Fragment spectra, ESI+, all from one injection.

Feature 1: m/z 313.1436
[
> 149.023 10000 (C8H5O3+ (loss of C11H16O)),
> 91.054 4592 (C7H7+),
> 309.224 3521,
> 205.085 2053 (C12H13O3+ (loss of C7H8O)),
> 226.992 1998,
> 313.148 1979,
> 293.203 757,
> 146.997 643,
> 309.253 622,
> 121.028 486 (C7H5O2+ (loss of C12H16O2)),
> 309.137 466,
> 309.156 466,
> 309.179 466,
> 62.983 421
]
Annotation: Tentatively Benzyl butyl phthalate, CCCCOC(=O)c1ccccc1C(=O)OCc1ccccc1 or a related isomer (C19H20O4, [M+H]+). Class: Benzene and substituted derivatives. This scan alone may not settle the call. Elutes at 678 s.
Chance of each structure for C19H20O4 [M+H]+: Benzyl butyl phthalate, CCCCOC(=O)c1ccccc1C(=O)OCc1ccccc1: 0.52 | something else: 0.48

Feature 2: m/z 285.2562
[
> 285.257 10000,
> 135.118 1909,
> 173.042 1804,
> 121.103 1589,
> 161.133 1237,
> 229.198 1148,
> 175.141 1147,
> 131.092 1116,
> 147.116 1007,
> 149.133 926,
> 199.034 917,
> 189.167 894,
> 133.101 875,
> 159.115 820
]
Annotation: Low-mass fragments fit 161.133 C12H17+, 149.133 C11H17+, 147.116 C11H15+, 133.101 C10H13+. Elutes at 655 s.

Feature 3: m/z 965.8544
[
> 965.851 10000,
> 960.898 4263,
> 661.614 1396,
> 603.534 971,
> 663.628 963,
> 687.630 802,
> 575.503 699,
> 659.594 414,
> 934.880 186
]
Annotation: Composition C61H114NaO6+; not identified further. Class: Glycerolipids. This ion alone may not settle the call. Elutes at 677 s.

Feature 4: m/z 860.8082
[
> 697.589 10000,
> 369.351 4491 (C27H45+),
> 563.537 4453 (C37H71O3+),
> 561.521 3715 (C37H69O3+),
> 587.537 3176 (C39H71O3+),
> 834.791 1658 (C53H104NO5+ (loss of C2H2)),
> 537.523 1624 (C35H69O3+),
> 575.501 1254 (C37H67O4+),
> 666.617 1215,
> 843.770 1096,
> 589.551 692 (C39H73O3+),
> 601.522 605,
> 834.607 567,
> 329.245 435 (C22H33O2+)
]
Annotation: Composition C55H106NO5+; not identified further. Elutes at 645 s.

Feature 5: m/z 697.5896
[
> 369.352 10000 (C27H45+),
> 697.587 3774 (C49H77O2+ (precursor)),
> 666.613 1617,
> 161.131 392,
> 243.210 288,
> 147.117 286,
> 287.272 230,
> 259.242 218,
> 175.148 215,
> 215.178 203
]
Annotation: Probably CE 22:6, C49H76O2, as [M+H]+. Elutes at 645 s.

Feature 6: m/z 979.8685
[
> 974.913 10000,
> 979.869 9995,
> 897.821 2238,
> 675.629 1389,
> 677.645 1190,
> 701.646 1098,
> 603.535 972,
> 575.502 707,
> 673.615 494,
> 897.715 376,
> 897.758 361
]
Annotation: Composition C62H116NaO6+; not identified further. This ion alone may not settle the call. Elutes at 685 s.

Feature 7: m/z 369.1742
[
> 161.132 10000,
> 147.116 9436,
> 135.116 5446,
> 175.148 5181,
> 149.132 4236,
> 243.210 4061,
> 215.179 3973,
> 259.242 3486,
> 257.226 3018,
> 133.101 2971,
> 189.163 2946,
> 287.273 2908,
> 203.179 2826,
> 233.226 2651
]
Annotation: Ranked ion formulas (unconfirmed): C19H29O5S+ (score 0.18, explains 86%). Low-mass fragments fit 161.132 C12H17+, 149.132 C11H17+, 147.116 C11H15+, 135.116 C10H15+, 133.101 C10H13+. Elutes at 643 s.

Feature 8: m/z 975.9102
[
> 975.907 10000 (C61H119N2O6+ (precursor)),
> 972.895 7095,
> 942.853 5688 (C61H114O6+•),
> 913.825 2017 (C58H109N2O5+ (loss of C3H10O)),
> 673.611 1054,
> 908.870 989,
> 675.627 858,
> 601.521 463,
> 645.617 387,
> 59.063 380,
> 603.536 345 (C39H71O4+),
> 676.635 342,
> 699.634 321,
> 925.864 270
]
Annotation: Composition C61H119N2O6+; not identified further. This ion alone may not settle the call. Elutes at 675 s.

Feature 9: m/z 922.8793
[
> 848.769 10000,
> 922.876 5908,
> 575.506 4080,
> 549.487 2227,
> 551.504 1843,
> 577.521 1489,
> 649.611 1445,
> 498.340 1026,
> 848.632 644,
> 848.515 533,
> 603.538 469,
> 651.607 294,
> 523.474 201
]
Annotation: Composition C58H116NO6+; not identified further. Much of the strong signal is not assigned to this ion. Elutes at 682 s.

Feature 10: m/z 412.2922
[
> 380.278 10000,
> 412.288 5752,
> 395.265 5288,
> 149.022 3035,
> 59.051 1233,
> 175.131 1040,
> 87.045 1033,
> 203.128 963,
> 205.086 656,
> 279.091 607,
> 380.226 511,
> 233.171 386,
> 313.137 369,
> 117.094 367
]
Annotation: Ranked ion formulas (unconfirmed): C23H39N3NaO2+ (score 0.08, explains 62%). Neutral losses: NH3 to 395.265. Low-mass fragments fit 87.045 C4H7O2+. Elutes at 679 s.

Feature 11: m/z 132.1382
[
> 132.138 10000 (C7H18NO+ (precursor)),
> 86.097 4673 (C5H12N+ (loss of C2H6O)),
> 130.158 2639,
> 58.067 808,
> 114.128 265 (C7H16N+ (loss of H2O)),
> 72.082 215 (C4H10N+ (loss of C3H8O)),
> 100.111 169,
> 115.134 152,
> 62.932 152,
> 90.093 120
]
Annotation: Ion C7H18NO+, likely [M+H]+ of C7H17NO; structure open. Class: Organonitrogen compounds. This scan alone may not settle the call. Elutes at 686 s.

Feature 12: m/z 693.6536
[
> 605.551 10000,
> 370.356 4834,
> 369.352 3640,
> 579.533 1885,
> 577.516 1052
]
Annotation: Ranked ion formulas (unconfirmed): C43H85N2O4+ (score 0.41, explains 100%). Elutes at 648 s.

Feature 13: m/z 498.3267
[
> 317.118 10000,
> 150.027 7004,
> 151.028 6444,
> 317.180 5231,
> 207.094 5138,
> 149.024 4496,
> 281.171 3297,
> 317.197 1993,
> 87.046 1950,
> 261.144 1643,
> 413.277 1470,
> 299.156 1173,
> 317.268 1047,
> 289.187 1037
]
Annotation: Tentative composition C27H48NO5S+. The call may need more than this one scan. Elutes at 681 s.

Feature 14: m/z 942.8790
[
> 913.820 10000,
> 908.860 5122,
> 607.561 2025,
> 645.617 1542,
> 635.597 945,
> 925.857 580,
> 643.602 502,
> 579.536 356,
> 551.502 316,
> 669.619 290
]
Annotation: Tentative composition C61H116NO5+. This scan alone may not settle the call. Elutes at 674 s.

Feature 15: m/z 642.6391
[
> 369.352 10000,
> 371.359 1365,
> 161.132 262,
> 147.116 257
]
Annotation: Ranked ion formulas (unconfirmed): C40H84NO4+ (score 0.15, explains 54%). Elutes at 653 s.

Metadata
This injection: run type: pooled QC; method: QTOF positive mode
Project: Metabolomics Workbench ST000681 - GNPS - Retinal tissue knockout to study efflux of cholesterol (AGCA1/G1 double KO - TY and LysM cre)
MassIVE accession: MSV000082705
